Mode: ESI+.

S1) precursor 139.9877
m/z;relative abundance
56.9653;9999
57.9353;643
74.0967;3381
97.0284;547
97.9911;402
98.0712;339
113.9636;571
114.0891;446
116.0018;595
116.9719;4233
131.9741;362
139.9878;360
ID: Reads as inorganic or metal-containing ion. (p = 0.80). RT = 396 s

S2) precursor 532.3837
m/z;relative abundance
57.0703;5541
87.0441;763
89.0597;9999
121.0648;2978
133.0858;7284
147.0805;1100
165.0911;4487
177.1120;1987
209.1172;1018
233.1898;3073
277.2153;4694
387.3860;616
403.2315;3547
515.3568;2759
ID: Likely CC(C)(C)CC(C)(C)c1ccc(OCCOCCOCCOCCOCCOCCOCCO)cc1 (C28H50O8, [M+NH4]+). Likely class: Benzene and substituted derivatives. (p = 0.77). RT = 382 s.
Annotated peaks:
  57.0703 C4H9+ (piece *C(C)(C)C)
  87.0441 C4H7O2+
  121.0648 C8H9O+
  147.0805 C10H11O+
  165.0911 C10H13O2+
  209.1172 C12H17O3+
  233.1898 C16H25O+ (piece *CCOc1ccc(C(C)(C)CC(C)(C)C)cc1)
  277.2153 C18H29O2+ (piece *CCOCCOc1ccc(C(C)(C)CC(C)(C)C)cc1)
  403.2315 C20H35O8+ (piece *c1ccc(OCCOCCOCCOCCOCCOCCOCCO)cc1)
  515.3568 C28H51O8+
Possible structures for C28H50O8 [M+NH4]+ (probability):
  CC(C)(C)CC(C)(C)c1ccc(OCCOCCOCCOCCOCCOCCOCCO)cc1 (0.77)
  not listed (0.23)

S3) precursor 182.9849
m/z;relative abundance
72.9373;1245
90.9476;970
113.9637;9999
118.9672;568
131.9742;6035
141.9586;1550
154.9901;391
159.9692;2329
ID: Reads as inorganic or metal-containing ion. (p = 0.80). RT = 395 s

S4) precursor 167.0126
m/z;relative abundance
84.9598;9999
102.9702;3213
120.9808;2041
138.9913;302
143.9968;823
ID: Reads as inorganic or metal-containing ion. (p = 0.80). RT = 375 s

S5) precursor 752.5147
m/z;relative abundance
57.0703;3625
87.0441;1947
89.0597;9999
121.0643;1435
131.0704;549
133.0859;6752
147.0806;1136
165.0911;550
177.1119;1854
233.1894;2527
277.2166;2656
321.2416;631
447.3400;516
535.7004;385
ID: Likely CC(C)(C)CC(C)(C)c1ccc(OCCOCCOCCOCCOCCOCCOCCOCCOCCOCCOCCOCCO)cc1 (C38H70O13, [M+NH4]+). Likely class: Benzene and substituted derivatives. (p = 0.74). RT = 379 s.
Annotated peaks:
  57.0703 C4H9+ (piece *C(C)(C)C)
  87.0441 C4H7O2+
  89.0597 C4H9O2+ (piece *CCOCCO)
  121.0643 C8H9O+
  131.0704 C6H11O3+
  133.0859 C6H13O3+ (piece *CCOCCOCCO)
  147.0806 C10H11O+
  165.0911 C10H13O2+
  177.1119 C8H17O4+ (piece *CCOCCOCCOCCO)
  233.1894 C16H25O+ (piece *CCOc1ccc(C(C)(C)CC(C)(C)C)cc1)
  277.2166 C18H29O2+ (piece *CCOCCOc1ccc(C(C)(C)CC(C)(C)C)cc1)
  321.2416 C20H33O3+ (piece *CCOCCOCCOc1ccc(C(C)(C)CC(C)(C)C)cc1)
Possible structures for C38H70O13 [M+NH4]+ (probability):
  CC(C)(C)CC(C)(C)c1ccc(OCCOCCOCCOCCOCCOCCOCCOCCOCCOCCOCCOCCO)cc1 (0.74)
  CCCCCCCCc1ccc(OCCOCCOCCOCCOCCOCCOCCOCCOCCOCCOCCOCCO)cc1 (0.04)
  not listed (0.22)

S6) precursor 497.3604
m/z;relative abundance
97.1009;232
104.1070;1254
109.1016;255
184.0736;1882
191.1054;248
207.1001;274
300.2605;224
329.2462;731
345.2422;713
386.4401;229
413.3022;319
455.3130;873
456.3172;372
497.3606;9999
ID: Mass differences fit C3H6 to 455.3130. Fragments with one fitting formula: 109.1016 C8H13+, 104.1070 C5H14NO+, 97.1009 C7H13+. RT = 380 s

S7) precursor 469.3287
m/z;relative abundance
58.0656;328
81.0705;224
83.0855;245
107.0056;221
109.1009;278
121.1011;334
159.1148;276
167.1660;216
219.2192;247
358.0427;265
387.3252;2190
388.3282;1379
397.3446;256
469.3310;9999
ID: Tentative composition C28H46NaO4+. (p = 0.75). RT = 375 s.
Annotated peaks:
  81.0705 C6H9+
  83.0855 C6H11+
  109.1009 C8H13+
  121.1011 C9H13+
  387.3252 C26H43O2+
  397.3446 C26H46NaO+
  469.3310 C28H46NaO4+ (precursor)
Possible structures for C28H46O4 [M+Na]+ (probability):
  CC(=O)OC1CCC2(C)C(C1)C(=O)OC1C2CCC2(C)C(C(C)CCCC(C)C)CCC12 (0.08)
  CCOC(=O)CCC(C)C1CCC2C3CCC4CC(OC(C)=O)CCC4(C)C3CCC12C (0.05)
  not listed (0.87)

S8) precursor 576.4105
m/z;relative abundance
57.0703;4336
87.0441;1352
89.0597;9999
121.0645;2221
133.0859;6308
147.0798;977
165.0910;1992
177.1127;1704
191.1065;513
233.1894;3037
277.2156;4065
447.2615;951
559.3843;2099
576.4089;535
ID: Tentatively Anapoe-X-114, CC(C)(C)CC(C)(C)c1ccc(OCCOCCOCCOCCOCCOCCOCCOCCO)cc1 (C30H54O9, [M+NH4]+). (p = 0.54). RT = 381 s.
Annotated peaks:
  57.0703 C4H9+
  87.0441 C4H7O2+
  89.0597 C4H9O2+
  121.0645 C8H9O+
  133.0859 C6H13O3+
  147.0798 C10H11O+
  165.0910 C10H13O2+
  177.1127 C8H17O4+
  191.1065 C12H15O2+
  233.1894 C16H25O+
  277.2156 C18H29O2+
  559.3843 C30H55O9+
  576.4089 C30H58NO9+ (precursor)
Possible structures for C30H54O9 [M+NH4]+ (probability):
  Anapoe-X-114, CC(C)(C)CC(C)(C)c1ccc(OCCOCCOCCOCCOCCOCCOCCOCCO)cc1 (0.54)
  CCCCCCCCc1ccc(OCCOCCOCCOCCOCCOCCOCCOCCO)cc1 (0.11)
  not listed (0.35)

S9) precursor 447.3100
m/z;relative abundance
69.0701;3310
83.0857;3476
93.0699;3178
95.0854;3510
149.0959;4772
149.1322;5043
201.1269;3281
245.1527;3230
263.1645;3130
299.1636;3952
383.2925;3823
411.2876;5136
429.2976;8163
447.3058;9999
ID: Fragments with one fitting formula: 149.1322 C11H17+, 149.0959 C10H13O+, 95.0854 C7H11+, 93.0699 C7H9+, 83.0857 C6H11+, 69.0701 C5H9+. RT = 397 s

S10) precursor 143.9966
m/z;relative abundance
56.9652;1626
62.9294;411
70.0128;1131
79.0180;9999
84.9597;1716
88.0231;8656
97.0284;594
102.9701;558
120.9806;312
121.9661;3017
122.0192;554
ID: Fragments with one fitting formula: 97.0284 C5H5O2+, 79.0180 C5H3O+. RT = 385 s

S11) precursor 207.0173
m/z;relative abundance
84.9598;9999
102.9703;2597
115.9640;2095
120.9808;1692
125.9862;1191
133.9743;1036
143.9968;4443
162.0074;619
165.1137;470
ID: Reads as inorganic or metal-containing ion. (p = 0.80). RT = 389 s

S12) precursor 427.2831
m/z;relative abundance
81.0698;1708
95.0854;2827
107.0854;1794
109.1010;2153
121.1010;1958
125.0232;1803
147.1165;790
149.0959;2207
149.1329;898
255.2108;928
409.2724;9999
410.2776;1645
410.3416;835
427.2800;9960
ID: Tentative composition C25H40NaO4+. This ion alone may not settle the call. (p = 0.57). RT = 376 s.
Annotated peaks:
  81.0698 C6H9+
  95.0854 C7H11+
  107.0854 C8H11+
  109.1010 C8H13+
  121.1010 C9H13+
  125.0232 C6H5O3+
  147.1165 C11H15+
  149.0959 C10H13O+
  149.1329 C11H17+
  255.2108 C19H27+
  409.2724 C25H38NaO3+
  427.2800 C25H40NaO4+ (precursor)

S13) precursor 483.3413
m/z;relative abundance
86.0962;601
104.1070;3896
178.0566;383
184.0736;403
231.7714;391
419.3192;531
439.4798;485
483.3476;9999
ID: Fragments with one fitting formula: 104.1070 C5H14NO+, 86.0962 C5H12N+. RT = 390 s

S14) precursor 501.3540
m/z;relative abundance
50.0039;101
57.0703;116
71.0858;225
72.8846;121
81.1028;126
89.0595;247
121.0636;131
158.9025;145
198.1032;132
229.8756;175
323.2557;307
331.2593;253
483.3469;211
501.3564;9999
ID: Ion C29H50NaO5+, likely [M+Na]+ of C29H50O5; structure open. This ion alone may not settle the call. (p = 0.75). RT = 394 s.
Annotated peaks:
  57.0703 C4H9+
  71.0858 C5H11+
  198.1032 C14H14O+•
  323.2557 C18H36NaO3+
  331.2593 C20H36NaO2+
  501.3564 C29H50NaO5+ (precursor)

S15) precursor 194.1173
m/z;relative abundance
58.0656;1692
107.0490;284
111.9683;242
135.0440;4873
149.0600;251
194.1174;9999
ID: Tentatively (4-carboxyphenyl)methyl-trimethylazanium, C[N+](C)(C)Cc1ccc(C(=O)O)cc1 (C11H16NO2, [M]+). (p = 0.58). RT = 376 s.
Annotated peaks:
  58.0656 C3H8N+
  107.0490 C7H7O+
  135.0440 C8H7O2+
  149.0600 C9H9O2+
  194.1174 C11H16NO2+ (precursor)
Possible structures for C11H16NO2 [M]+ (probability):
  (4-carboxyphenyl)methyl-trimethylazanium, C[N+](C)(C)Cc1ccc(C(=O)O)cc1 (0.58)
  (3-carboxyphenyl)methyl-trimethylazanium, C[N+](C)(C)Cc1cccc(C(=O)O)c1 (0.06)
  not listed (0.36)

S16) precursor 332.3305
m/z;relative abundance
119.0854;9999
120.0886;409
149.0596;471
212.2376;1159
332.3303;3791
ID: Likely dodecyl-[(4-ethylphenyl)methyl]-dimethylazanium, CCCCCCCCCCCC[N+](C)(C)Cc1ccc(CC)cc1 or a close isomer (C23H42N, [M]+). (p = 0.72). RT = 388 s.
Annotated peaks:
  119.0854 C9H11+
  212.2376 C14H30N+
  332.3303 C23H42N+ (precursor)
Possible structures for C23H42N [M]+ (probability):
  dodecyl-[(4-ethylphenyl)methyl]-dimethylazanium, CCCCCCCCCCCC[N+](C)(C)Cc1ccc(CC)cc1 (0.72)
  not listed (0.28)

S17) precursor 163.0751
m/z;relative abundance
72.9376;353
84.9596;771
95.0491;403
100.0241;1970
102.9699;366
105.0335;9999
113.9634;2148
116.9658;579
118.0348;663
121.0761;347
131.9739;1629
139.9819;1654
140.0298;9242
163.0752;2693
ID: The ion is C10H11O2+. RT = 384 s

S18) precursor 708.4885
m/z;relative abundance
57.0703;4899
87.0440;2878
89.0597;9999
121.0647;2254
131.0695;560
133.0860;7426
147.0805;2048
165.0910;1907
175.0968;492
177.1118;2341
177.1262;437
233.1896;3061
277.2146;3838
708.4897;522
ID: Likely Octoxynol-11, CC(C)(C)CC(C)(C)c1ccc(OCCOCCOCCOCCOCCOCCOCCOCCOCCOCCOCCO)cc1 (C36H66O12, [M+NH4]+). (p = 0.75). RT = 380 s.
Annotated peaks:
  57.0703 C4H9+ (piece *C(C)(C)C)
  87.0440 C4H7O2+
  89.0597 C4H9O2+ (piece *CCOCCO)
  121.0647 C8H9O+
  131.0695 C6H11O3+
  133.0860 C6H13O3+ (piece *CCOCCOCCO)
  147.0805 C10H11O+
  165.0910 C10H13O2+
  175.0968 C8H15O4+
  177.1118 C8H17O4+ (piece *CCOCCOCCOCCO)
  233.1896 C16H25O+ (piece *CCOc1ccc(C(C)(C)CC(C)(C)C)cc1)
  708.4897 C36H70NO12+ (precursor)
Possible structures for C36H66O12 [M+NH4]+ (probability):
  Octoxynol-11, CC(C)(C)CC(C)(C)c1ccc(OCCOCCOCCOCCOCCOCCOCCOCCOCCOCCOCCO)cc1 (0.75)
  CCCCCCCCc1ccc(OCCOCCOCCOCCOCCOCCOCCOCCOCCOCCOCCO)cc1 (0.03)
  not listed (0.22)

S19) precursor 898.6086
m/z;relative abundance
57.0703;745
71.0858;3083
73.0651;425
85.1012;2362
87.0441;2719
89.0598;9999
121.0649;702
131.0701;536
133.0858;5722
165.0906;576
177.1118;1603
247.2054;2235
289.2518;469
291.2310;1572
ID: Tentatively CCCCCCCCCc1ccc(OCCOCCOCCOCCOCCOCCOCCOCCOCCOCCOCCOCCOCCOCCOCCO)cc1 or a related isomer (C45H84O16, [M+NH4]+). Likely class: Phenol ethers. (p = 0.52). RT = 399 s.
Annotated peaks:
  57.0703 C4H9+
  71.0858 C5H11+
  73.0651 C4H9O+
  85.1012 C6H13+
  87.0441 C4H7O2+
  89.0598 C4H9O2+
  121.0649 C8H9O+
  131.0701 C6H11O3+
  133.0858 C6H13O3+
  165.0906 C10H13O2+
  177.1118 C8H17O4+
  247.2054 C17H27O+
  289.2518 C20H33O+
  291.2310 C19H31O2+
Possible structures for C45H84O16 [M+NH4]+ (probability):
  CCCCCCCCCc1ccc(OCCOCCOCCOCCOCCOCCOCCOCCOCCOCCOCCOCCOCCOCCOCCO)cc1 (0.38)
  CCCCCCCCCc1ccccc1OCCOCCOCCOCCOCCOCCOCCOCCOCCOCCOCCOCCOCCOCCOCCO (0.06)
  CCC(C)CCC(CC)c1ccc(OCCOCCOCCOCCOCCOCCOCCOCCOCCOCCOCCOCCOCCOCCOCCO)cc1 (0.04)
  CCCCCCC(C)(C)c1ccc(OCCOCCOCCOCCOCCOCCOCCOCCOCCOCCOCCOCCOCCOCCOCCO)cc1 (0.04)
  CCCCCC(C)(CC)c1ccc(OCCOCCOCCOCCOCCOCCOCCOCCOCCOCCOCCOCCOCCOCCOCCO)cc1 (0.03)
  not listed (0.45)

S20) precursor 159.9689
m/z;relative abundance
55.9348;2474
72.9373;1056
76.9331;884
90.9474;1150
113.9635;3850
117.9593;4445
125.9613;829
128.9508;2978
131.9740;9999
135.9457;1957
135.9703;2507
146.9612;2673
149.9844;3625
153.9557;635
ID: Reads as inorganic or metal-containing ion. (p = 0.80). RT = 389 s

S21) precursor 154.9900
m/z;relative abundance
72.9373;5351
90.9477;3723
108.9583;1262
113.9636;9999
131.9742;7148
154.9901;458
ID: Reads as inorganic or metal-containing ion. (p = 0.80). RT = 398 s

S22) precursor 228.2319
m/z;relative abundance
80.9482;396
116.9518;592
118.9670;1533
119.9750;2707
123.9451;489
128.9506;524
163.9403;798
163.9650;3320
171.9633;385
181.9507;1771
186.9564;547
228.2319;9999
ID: Reads as inorganic or metal-containing ion. (p = 0.80). RT = 390 s

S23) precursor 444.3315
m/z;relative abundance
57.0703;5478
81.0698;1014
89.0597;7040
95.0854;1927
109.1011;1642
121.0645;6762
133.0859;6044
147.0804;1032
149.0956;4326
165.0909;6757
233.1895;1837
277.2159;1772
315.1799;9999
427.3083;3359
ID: Likely CC(C)(C)CC(C)(C)c1ccc(OCCOCCOCCOCCOCCO)cc1 (C24H42O6, [M+NH4]+). Likely class: Benzene and substituted derivatives. (p = 0.75). RT = 383 s.
Annotated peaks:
  57.0703 C4H9+ (piece *C(C)(C)C)
  81.0698 C6H9+
  95.0854 C7H11+
  109.1011 C8H13+
  121.0645 C8H9O+
  147.0804 C10H11O+
  149.0956 C10H13O+
  165.0909 C10H13O2+
  233.1895 C16H25O+ (piece *CCOc1ccc(C(C)(C)CC(C)(C)C)cc1)
  315.1799 C16H27O6+ (piece *c1ccc(OCCOCCOCCOCCOCCO)cc1)
Possible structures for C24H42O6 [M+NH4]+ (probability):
  CC(C)(C)CC(C)(C)c1ccc(OCCOCCOCCOCCOCCO)cc1 (0.75)
  not listed (0.25)

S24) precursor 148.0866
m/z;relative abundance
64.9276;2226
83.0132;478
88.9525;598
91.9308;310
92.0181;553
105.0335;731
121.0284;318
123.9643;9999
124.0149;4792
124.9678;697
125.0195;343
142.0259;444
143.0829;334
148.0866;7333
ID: Tentative composition C8H10N3+. This spectrum alone may not be enough to confirm it. Much of the strong signal is not assigned to this ion. RT = 387 s

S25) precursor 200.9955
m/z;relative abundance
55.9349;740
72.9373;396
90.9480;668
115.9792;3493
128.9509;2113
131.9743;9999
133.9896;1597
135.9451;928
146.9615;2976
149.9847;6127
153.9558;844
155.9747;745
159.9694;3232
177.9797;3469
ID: Reads as inorganic or metal-containing ion. (p = 0.80). RT = 389 s

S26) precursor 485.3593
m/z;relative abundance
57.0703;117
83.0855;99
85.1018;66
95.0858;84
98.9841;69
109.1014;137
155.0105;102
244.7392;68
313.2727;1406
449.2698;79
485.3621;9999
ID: Fragments with one fitting formula: 109.1014 C8H13+, 95.0858 C7H11+, 83.0855 C6H11+, 57.0703 C4H9+. Formula candidates: C29H50NaO4+, score 0.13. RT = 381 s

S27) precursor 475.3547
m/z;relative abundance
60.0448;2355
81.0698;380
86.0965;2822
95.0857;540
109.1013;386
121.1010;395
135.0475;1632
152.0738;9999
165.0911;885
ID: Fragments with one fitting formula: 95.0857 C7H11+, 86.0965 C5H12N+, 60.0448 C2H6NO+. RT = 386 s

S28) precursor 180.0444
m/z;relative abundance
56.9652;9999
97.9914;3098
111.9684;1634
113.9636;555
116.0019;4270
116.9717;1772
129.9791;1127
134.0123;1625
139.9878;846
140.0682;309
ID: Likely calcium adduct ion: CaC6H10N3O+. (p = 0.52). RT = 374 s

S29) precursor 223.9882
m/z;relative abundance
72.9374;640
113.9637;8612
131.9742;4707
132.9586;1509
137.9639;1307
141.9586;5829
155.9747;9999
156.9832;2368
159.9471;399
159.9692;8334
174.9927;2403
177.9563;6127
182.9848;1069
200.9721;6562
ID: Reads as inorganic or metal-containing ion. (p = 0.80). RT = 393 s

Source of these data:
Organism or sample type: Rattus norvegicus
Instrument: maXis
Sample: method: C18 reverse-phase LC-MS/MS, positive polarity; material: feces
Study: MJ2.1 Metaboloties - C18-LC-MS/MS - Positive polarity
Tags: MJ2.1 metabolites
Accession: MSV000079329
